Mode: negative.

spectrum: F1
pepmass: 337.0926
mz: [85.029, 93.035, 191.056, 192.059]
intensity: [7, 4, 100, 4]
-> Tentatively O=C(C=Cc1ccc(O)cc1)OC1CC(O)(C(=O)O)CC(O)C1O (C16H18O8, [M-H]-). Likely class: Organooxygen compounds. CE 27.5.
Peak assignments: 85.029 C4H5O2-; 93.035 C6H5O-; 191.056 C7H11O6-
Possible structures for C16H18O8 [M-H]- (probability): O=C(C=Cc1ccc(O)cc1)OC1CC(O)(C(=O)O)CC(O)C1O (60%); O=C(C=Cc1ccc(O)cc1)OC1(C(=O)O)CC(O)C(O)C(O)C1 (8%); 4-P-Coumaroylquinic acid, O=C(C=Cc1ccc(O)cc1)OC1C(O)CC(O)(C(=O)O)CC1O (3%); something else (29%)

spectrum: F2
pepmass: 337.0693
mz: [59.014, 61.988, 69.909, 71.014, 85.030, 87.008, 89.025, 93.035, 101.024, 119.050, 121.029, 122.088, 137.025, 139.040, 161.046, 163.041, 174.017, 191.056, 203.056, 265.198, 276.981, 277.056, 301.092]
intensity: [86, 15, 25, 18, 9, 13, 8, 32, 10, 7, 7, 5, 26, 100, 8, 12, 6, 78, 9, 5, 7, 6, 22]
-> Ion formula probably C13H18ClO8-. CE 27.5.
Peak assignments: 59.014 C2H3O2-; 71.014 C3H3O2-; 85.030 C4H5O2-; 87.008 C3H3O3-; 89.025 C3H5O3-; 93.035 C6H5O-; 101.024 C4H5O3-; 119.050 C8H7O-; 121.029 C7H5O2-; 137.025 C7H5O3-; 139.040 C7H7O3-; 161.046 C6H9O5-; 163.041 C9H7O3-; 191.056 C7H11O6-

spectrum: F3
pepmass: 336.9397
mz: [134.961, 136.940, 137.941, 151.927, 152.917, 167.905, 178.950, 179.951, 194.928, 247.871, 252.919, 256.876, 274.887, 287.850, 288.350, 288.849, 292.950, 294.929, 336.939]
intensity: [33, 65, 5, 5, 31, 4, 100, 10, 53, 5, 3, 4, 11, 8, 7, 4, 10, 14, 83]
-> Likely inorganic or metal-containing ion. CE 27.5.

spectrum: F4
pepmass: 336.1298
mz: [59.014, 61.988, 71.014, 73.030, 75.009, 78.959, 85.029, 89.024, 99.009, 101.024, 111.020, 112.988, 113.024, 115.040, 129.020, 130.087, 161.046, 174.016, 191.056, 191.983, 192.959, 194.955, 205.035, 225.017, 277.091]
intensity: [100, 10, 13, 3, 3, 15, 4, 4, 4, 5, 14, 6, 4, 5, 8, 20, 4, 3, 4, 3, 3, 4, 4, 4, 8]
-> Ion formula probably C13H22NO9-. CE 27.5.
Peak assignments: 59.014 C2H3O2-; 71.014 C3H3O2-; 101.024 C4H5O3-; 112.988 C4HO4-; 115.040 C5H7O3-; 129.020 C5H5O4-; 130.087 C6H12NO2-; 191.056 C7H11O6-

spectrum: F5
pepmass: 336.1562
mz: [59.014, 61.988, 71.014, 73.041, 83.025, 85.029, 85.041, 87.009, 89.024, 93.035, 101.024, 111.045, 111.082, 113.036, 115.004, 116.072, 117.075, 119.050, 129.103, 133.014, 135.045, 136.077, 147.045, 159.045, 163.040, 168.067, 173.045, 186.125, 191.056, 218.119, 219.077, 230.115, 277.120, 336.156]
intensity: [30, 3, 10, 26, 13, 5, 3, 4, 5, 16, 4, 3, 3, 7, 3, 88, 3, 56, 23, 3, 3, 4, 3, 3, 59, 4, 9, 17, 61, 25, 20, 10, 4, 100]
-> [M-H]- of C16H23N3O5; a weak lead is Gly-Tyr-Val, CC(C)C(NC(=O)C(Cc1ccc(O)cc1)NC(=O)CN)C(=O)O or something close to it. CE 27.5.
Peak assignments: 59.014 C2H3O2-; 71.014 C3H3O2-; 73.041 C2H5N2O-; 83.025 C3H3N2O-; 85.029 C4H5O2-; 89.024 C3H5O3-; 93.035 C6H5O-; 101.024 C4H5O3-; 113.036 C4H5N2O2-; 116.072 C5H10NO2-; 119.050 C8H7O-; 129.103 C6H13N2O-; 136.077 C8H10NO-; 163.040 C9H7O3-; 168.067 C8H10NO3-; 173.045 C5H7N3O4-•; 186.125 C8H16N3O2-; 218.119 C13H16NO2-; 230.115 C9H16N3O4-; 277.120 C14H17N2O4-; 336.156 C16H22N3O5- (precursor)
Possible structures for C16H23N3O5 [M-H]- (probability): Gly-Tyr-Val, CC(C)C(NC(=O)C(Cc1ccc(O)cc1)NC(=O)CN)C(=O)O (66%); something else (34%)

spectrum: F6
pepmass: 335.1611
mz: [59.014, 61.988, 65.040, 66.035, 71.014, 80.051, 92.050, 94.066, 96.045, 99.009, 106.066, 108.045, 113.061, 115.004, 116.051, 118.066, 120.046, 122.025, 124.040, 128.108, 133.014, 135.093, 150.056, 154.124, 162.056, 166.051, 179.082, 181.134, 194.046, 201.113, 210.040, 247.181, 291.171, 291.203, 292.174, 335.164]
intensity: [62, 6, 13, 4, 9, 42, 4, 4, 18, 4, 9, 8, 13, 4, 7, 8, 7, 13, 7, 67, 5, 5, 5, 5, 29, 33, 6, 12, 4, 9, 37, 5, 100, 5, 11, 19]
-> Losses from the precursor: CO2 to 291.171. By mass alone: 128.108 C7H14NO-, 124.040 C6H6NO2-, 118.066 C8H8N-, 116.051 C8H6N-, 113.061 C6H9O2-, 108.045 C6H6NO-, 106.066 C7H8N-, 96.045 C5H6NO-, 80.051 C5H6N-, 71.014 C3H3O2-, 65.040 C5H5-, 59.014 C2H3O2-. Formula: undetermined. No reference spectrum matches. CE 27.5.

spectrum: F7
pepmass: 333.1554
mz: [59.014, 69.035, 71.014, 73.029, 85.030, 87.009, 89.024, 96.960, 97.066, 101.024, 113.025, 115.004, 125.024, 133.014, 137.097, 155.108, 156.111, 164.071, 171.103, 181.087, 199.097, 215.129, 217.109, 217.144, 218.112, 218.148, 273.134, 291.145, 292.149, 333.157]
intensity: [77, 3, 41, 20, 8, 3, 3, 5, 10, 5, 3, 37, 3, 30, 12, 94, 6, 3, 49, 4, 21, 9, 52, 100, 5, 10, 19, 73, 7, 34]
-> Composition C15H25O8-; not identified further. CE 27.5.
Peak assignments: 59.014 C2H3O2-; 71.014 C3H3O2-; 73.029 C3H5O2-; 85.030 C4H5O2-; 97.066 C6H9O-; 101.024 C4H5O3-; 115.004 C4H3O4-; 133.014 C4H5O5-; 137.097 C9H13O-; 155.108 C9H15O2-; 171.103 C9H15O3-; 199.097 C10H15O4-; 215.129 C11H19O4-; 217.109 C10H17O5-; 333.157 C15H25O8- (precursor)

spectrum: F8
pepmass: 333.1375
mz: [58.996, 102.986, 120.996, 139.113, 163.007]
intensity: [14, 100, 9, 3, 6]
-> Tentative formulas, best first: C15H25O6S-, score 0.32. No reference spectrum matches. CE 27.5.

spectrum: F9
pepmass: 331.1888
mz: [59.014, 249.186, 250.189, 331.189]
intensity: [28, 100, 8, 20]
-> By mass alone: 59.014 C2H3O2-. Formula: undetermined. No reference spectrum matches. CE 27.5.

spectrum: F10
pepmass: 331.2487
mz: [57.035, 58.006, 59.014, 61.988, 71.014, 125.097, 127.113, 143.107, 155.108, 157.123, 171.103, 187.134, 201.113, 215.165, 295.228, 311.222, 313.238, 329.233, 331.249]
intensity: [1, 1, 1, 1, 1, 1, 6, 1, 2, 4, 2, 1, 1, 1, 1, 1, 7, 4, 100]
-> Composition C18H35O5-; not identified further. CE 27.5.
Peak assignments: 57.035 C3H5O-; 59.014 C2H3O2-; 71.014 C3H3O2-; 125.097 C8H13O-; 127.113 C8H15O-; 143.107 C8H15O2-; 155.108 C9H15O2-; 157.123 C9H17O2-; 171.103 C9H15O3-; 187.134 C10H19O3-; 201.113 C10H17O4-; 215.165 C12H23O3-; 331.249 C18H35O5- (precursor)

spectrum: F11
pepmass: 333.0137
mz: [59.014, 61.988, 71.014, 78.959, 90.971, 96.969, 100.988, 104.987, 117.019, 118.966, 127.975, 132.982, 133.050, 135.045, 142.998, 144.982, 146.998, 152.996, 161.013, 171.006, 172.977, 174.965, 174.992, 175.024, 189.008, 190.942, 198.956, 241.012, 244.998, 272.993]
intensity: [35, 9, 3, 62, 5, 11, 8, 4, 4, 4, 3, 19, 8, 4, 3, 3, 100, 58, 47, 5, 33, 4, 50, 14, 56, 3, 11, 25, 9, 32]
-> Losses from the precursor: C2H4O2 to 272.993. By mass alone: 59.014 C2H3O2-. Formula: undetermined. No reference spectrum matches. CE 27.5.

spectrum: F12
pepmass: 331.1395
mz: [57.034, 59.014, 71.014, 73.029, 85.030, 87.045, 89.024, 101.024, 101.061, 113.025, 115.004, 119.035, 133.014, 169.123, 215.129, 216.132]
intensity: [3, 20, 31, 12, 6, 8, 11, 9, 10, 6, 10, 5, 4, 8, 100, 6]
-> Likely formula C15H24O8 ([M-H]-, ion C15H23O8-). CE 27.5.
Peak assignments: 59.014 C2H3O2-; 71.014 C3H3O2-; 73.029 C3H5O2-; 85.030 C4H5O2-; 87.045 C4H7O2-; 89.024 C3H5O3-; 101.024 C4H5O3-; 101.061 C5H9O2-; 113.025 C5H5O3-; 115.004 C4H3O4-; 119.035 C4H7O4-; 133.014 C4H5O5-; 169.123 C10H17O2-; 215.129 C11H19O4-

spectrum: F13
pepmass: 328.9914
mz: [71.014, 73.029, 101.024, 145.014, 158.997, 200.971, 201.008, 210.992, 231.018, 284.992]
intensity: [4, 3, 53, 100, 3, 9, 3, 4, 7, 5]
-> By mass alone: 101.024 C4H5O3-. Tentative formulas, best first: C11H9N2O6S2-, score 0.14. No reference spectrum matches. CE 27.5.

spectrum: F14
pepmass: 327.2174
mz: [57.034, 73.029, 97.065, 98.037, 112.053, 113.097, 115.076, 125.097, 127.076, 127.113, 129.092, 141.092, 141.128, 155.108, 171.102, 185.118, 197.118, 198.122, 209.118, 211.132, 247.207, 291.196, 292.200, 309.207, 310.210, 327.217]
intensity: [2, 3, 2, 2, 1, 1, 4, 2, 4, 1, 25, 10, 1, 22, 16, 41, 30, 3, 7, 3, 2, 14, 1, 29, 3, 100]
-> A weak lead: FA 18:2;O3, C18H32O5, [M-H]-. CE 27.5.
Peak assignments: 57.034 C3H5O-; 73.029 C3H5O2-; 97.065 C6H9O-; 115.076 C6H11O2-; 125.097 C8H13O-; 127.076 C7H11O2-; 129.092 C7H13O2-; 141.092 C8H13O2-; 155.108 C9H15O2-; 171.102 C9H15O3-; 185.118 C10H17O3-; 197.118 C11H17O3-; 209.118 C12H17O3-; 247.207 C17H27O-; 327.217 C18H31O5- (precursor)

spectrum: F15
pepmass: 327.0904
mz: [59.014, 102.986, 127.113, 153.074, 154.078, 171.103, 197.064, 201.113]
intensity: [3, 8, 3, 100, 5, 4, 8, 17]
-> Tentative formulas, best first: C15H19O6S-, score 0.26. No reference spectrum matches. CE 27.5.

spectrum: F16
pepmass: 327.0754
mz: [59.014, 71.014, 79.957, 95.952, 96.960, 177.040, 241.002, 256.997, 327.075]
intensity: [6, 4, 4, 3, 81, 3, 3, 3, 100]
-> Tentative formulas, best first: C11H19O9S-, score 0.52. If C11H19O9S-: fragments: 96.960 HO4S-, 71.014 C3H3O2-, 59.014 C2H3O2-. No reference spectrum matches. CE 27.5.

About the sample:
Species named by the depositors: Solanum nigrum
MS platform: Q Exactive
Project: Reference metabolome of Solanum nigrum, several tissues, redundant spectra removed
